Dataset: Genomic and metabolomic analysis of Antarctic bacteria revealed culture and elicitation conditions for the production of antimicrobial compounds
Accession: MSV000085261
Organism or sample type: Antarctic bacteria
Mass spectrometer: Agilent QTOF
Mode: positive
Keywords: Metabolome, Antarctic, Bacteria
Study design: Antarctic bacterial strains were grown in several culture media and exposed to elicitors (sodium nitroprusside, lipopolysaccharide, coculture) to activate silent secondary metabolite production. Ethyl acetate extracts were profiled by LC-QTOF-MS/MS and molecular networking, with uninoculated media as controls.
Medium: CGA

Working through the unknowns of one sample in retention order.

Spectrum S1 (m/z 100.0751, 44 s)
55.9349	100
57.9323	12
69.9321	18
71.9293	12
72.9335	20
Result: Best ion formula, uncertain: C5H10NO+. Much of the strong signal is not assigned to this ion.

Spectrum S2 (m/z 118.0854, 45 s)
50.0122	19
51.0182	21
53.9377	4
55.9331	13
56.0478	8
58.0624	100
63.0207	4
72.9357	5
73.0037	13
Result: Ion formula C5H12NO2+; adduct and structure open. This scan alone may not settle the call. Much of the strong signal is not assigned to this ion.

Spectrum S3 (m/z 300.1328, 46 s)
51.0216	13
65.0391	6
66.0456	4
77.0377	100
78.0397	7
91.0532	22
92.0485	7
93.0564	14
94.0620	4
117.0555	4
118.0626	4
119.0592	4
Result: Likely formula C16H17N3O3 ([M+H]+, ion C16H18N3O3+). Estimated probability 0.78.
Peak formulas, by exact mass: 51.0216 C4H3+; 65.0391 C5H5+; 77.0377 C6H5+; 91.0532 C7H7+; 92.0485 C6H6N+

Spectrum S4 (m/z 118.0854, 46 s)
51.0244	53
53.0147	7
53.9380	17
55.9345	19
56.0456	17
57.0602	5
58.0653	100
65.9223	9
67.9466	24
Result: Ion formula C5H12NO2+; adduct and structure open. This scan alone may not settle the call. Estimated probability 0.97.
Peak formulas, by exact mass: 51.0244 C4H3+ (loss of CH9NO2); 58.0653 C3H8N+ (loss of C2H4O2)

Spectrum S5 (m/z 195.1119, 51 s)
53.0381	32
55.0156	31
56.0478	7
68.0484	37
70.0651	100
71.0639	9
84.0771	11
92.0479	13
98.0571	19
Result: [M+H]+ of C10H14N2O2; probably O=C1C2CCCN2C(=O)C2CCCN12 or a near isomer. Estimated probability 0.71.
Chance of each structure for C10H14N2O2 [M+H]+: O=C1C2CCCN2C(=O)C2CCCN12: 0.71; C=CCC1NC(=O)C2CCCN2C1=O: 0.05; none of these: 0.24
Peak formulas, by exact mass: 53.0381 C4H5+ (loss of C6H10N2O2); 56.0478 C3H6N+ (loss of C7H9NO2); 68.0484 C4H6N+ (loss of C6H9NO2); 70.0651 C4H8N+ (loss of C6H7NO2); 92.0479 C6H6N+ (loss of C4H9NO2)

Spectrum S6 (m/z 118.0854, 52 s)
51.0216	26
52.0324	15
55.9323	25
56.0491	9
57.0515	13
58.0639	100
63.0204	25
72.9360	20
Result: Ion formula C5H12NO2+; adduct and structure open. This scan alone may not settle the call. Estimated probability 0.96.
Peak formulas, by exact mass: 51.0216 C4H3+ (loss of CH9NO2); 56.0491 C3H6N+ (loss of C2H6O2); 58.0639 C3H8N+ (loss of C2H4O2)

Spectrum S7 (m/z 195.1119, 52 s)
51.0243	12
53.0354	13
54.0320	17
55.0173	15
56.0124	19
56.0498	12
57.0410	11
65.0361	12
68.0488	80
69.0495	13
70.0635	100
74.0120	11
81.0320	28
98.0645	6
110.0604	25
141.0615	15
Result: [M+H]+ of C10H14N2O2; a weak lead is O=C1C2CCCN2C(=O)C2CCCN12 or something close to it. Estimated probability 0.56.
Chance of each structure for C10H14N2O2 [M+H]+: O=C1C2CCCN2C(=O)C2CCCN12: 0.56; C=CCC1NC(=O)C2CCCN2C1=O: 0.04; none of these: 0.40
Peak formulas, by exact mass: 51.0243 C4H3+ (loss of C6H12N2O2); 54.0320 C3H4N+ (loss of C7H11NO2); 55.0173 C3H3O+ (loss of C7H12N2O); 56.0124 C2H2NO+ (loss of C8H13NO); 56.0498 C3H6N+ (loss of C7H9NO2); 68.0488 C4H6N+ (loss of C6H9NO2); 70.0635 C4H8N+ (loss of C6H7NO2); 81.0320 C5H5O+ (loss of C5H10N2O); 110.0604 C6H8NO+ (loss of C4H7NO)

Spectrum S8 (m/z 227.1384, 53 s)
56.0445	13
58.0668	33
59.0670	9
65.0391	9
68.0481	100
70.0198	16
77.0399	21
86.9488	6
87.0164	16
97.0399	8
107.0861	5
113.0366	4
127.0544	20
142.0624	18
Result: Likely formula C11H18N2O3 ([M+H]+, ion C11H19N2O3+). Class: Carboxylic acids and derivatives. This scan alone may not settle the call. Estimated probability 0.91.
Chance of each structure for C11H18N2O3 [M+H]+: cyclo(L-Leu-L-4-Hyp), CC(C)CC1NC(=O)C2CC(O)CN2C1=O: 0.07; CC(C)CC1NC(=O)C2C(O)CCN2C1=O: 0.03; none of these: 0.90
Peak formulas, by exact mass: 65.0391 C5H5+ (loss of C6H14N2O3); 68.0481 C4H6N+ (loss of C7H13NO3); 77.0399 C6H5+ (loss of C5H14N2O3); 97.0399 C4H5N2O+ (loss of C7H14O2); 107.0861 C8H11+ (loss of C3H8N2O3); 127.0544 C10H7+ (loss of CH12N2O3)

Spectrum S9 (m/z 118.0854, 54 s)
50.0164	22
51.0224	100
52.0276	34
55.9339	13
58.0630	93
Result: Ion formula C5H12NO2+; adduct and structure open. This scan alone may not settle the call. Much of the strong signal is not assigned to this ion.

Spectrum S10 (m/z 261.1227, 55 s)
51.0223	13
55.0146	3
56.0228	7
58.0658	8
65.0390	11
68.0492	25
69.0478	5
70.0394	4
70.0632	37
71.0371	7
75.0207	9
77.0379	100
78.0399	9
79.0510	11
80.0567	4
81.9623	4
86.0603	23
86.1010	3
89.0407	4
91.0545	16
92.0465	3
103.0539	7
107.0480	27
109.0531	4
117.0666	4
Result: [M+H]+ of C14H16N2O3; a weak lead is cyclo(tyrosyl-prolyl), O=C1NC(Cc2ccc(O)cc2)C(=O)N2CCCC12 or something close to it. Class: Carboxylic acids and derivatives. Estimated probability 0.63.
Chance of each structure for C14H16N2O3 [M+H]+: cyclo(tyrosyl-prolyl), O=C1NC(Cc2ccc(O)cc2)C(=O)N2CCCC12: 0.63; O=C1C2CCCN2C(=O)C(Cc2ccccc2)N1O (in silico): 0.03; none of these: 0.34
Peak formulas, by exact mass: 51.0223 C4H3+; 58.0658 C3H8N+; 65.0390 C5H5+ (loss of C9H12N2O3); 68.0492 C4H6N+ (loss of C10H11NO3); 70.0632 C4H8N+ (loss of C10H9NO3); 77.0379 C6H5+ (loss of C8H12N2O3); 86.0603 C4H8NO+ (loss of C10H9NO2); 91.0545 C7H7+ (loss of C7H10N2O3); 103.0539 C8H7+ (loss of C6H10N2O3); 107.0480 C7H7O+ (loss of C7H10N2O2); 117.0666 C4H9N2O2+ (loss of C10H8O)

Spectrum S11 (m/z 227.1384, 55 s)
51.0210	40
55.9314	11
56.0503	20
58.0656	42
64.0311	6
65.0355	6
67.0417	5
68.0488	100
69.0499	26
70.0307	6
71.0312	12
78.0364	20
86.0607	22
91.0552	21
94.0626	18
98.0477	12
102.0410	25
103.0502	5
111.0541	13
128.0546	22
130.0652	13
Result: Likely formula C11H18N2O3 ([M+H]+, ion C11H19N2O3+). This scan alone may not settle the call. Estimated probability 0.91.
Chance of each structure for C11H18N2O3 [M+H]+: CC(C)CC1NC(=O)C2C(O)CCN2C1=O: 0.09; cyclo(L-Leu-L-4-Hyp), CC(C)CC1NC(=O)C2CC(O)CN2C1=O: 0.08; CCC(C)C1NC(=O)C2C(O)CCN2C1=O: 0.06; CCC(C)C1NC(=O)C2CC(O)CN2C1=O: 0.03; none of these: 0.74
Peak formulas, by exact mass: 56.0503 C3H6N+ (loss of C8H13NO3); 58.0656 C3H8N+ (loss of C8H11NO3); 68.0488 C4H6N+ (loss of C7H13NO3); 86.0607 C4H8NO+ (loss of C7H11NO2); 91.0552 C7H7+ (loss of C4H12N2O3); 103.0502 C3H7N2O2+ (loss of C8H12O); 111.0541 C5H7N2O+ (loss of C6H12O2); 130.0652 C9H8N+ (loss of C2H11NO3)

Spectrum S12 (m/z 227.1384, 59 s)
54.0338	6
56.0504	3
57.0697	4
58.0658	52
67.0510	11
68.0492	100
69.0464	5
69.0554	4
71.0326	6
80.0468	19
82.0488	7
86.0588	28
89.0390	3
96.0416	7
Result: [M+H]+ of C11H18N2O3; a weak lead is cyclo(L-Leu-L-4-Hyp), CC(C)CC1NC(=O)C2CC(O)CN2C1=O or something close to it. Class: Carboxylic acids and derivatives. Estimated probability 0.61.
Chance of each structure for C11H18N2O3 [M+H]+: cyclo(L-Leu-L-4-Hyp), CC(C)CC1NC(=O)C2CC(O)CN2C1=O: 0.22; CC(C)CC1NC(=O)C2C(O)CCN2C1=O: 0.06; CCC(C)C1NC(=O)C2CC(O)CN2C1=O: 0.04; CCC(C)C1NC(=O)C2C(O)CCN2C1=O: 0.04; none of these: 0.64
Peak formulas, by exact mass: 54.0338 C3H4N+ (loss of C8H15NO3); 58.0658 C3H8N+ (loss of C8H11NO3); 68.0492 C4H6N+ (loss of C7H13NO3); 86.0588 C4H8NO+ (loss of C7H11NO2)

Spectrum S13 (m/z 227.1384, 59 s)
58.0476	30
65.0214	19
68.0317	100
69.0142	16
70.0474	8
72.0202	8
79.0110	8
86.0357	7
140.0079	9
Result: Best ion formula, uncertain: C11H19N2O3+. This scan alone may not settle the call. Much of the strong signal is not assigned to this ion.

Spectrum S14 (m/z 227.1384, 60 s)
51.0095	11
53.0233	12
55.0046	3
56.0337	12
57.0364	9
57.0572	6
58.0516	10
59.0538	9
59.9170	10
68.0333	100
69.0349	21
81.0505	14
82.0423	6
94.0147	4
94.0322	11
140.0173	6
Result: Best ion formula, uncertain: C11H19N2O3+. This scan alone may not settle the call.

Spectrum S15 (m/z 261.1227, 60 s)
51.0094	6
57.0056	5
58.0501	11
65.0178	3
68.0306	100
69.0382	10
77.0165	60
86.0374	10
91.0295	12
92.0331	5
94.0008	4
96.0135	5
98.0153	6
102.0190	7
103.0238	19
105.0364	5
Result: Ion formula C14H17N2O3+; adduct and structure open. This scan alone may not settle the call. Much of the strong signal is not assigned to this ion.

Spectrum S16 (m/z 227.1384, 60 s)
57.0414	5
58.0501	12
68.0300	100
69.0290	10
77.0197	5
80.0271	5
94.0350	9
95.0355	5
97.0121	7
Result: Best ion formula, uncertain: C11H19N2O3+. This scan alone may not settle the call. Much of the strong signal is not assigned to this ion.
